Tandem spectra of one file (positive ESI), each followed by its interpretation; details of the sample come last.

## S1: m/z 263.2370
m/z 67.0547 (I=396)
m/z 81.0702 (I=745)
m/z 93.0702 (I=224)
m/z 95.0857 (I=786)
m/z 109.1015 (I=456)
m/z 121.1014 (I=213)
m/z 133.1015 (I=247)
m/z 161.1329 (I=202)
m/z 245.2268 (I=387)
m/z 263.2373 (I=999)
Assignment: Mass differences fit H2O to 245.2268. Composition C18H31O+; not identified further. RT 377 s.

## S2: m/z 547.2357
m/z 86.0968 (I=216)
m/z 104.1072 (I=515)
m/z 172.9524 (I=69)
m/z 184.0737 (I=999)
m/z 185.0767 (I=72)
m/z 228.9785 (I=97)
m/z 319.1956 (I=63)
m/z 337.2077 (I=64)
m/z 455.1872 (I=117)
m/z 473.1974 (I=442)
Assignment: Low-mass fragments fit 104.1072 C5H14NO+, 86.0968 C5H12N+. No formula scored well. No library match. RT 377 s.

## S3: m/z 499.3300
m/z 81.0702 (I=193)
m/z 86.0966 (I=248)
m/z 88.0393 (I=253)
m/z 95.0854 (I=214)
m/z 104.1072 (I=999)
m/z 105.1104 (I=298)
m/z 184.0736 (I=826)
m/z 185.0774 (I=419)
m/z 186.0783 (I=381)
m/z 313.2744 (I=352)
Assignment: Low-mass fragments fit 104.1072 C5H14NO+, 88.0393 C3H6NO2+, 86.0966 C5H12N+. No formula scored well. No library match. RT 379 s.

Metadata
Species: Mus musculus
Acquired on: Q Exactive
Material: jejunum
Extract: methanol-water (1:1)
Method: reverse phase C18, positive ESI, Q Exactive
Study: ABX 3D Mouse Plates 1-16
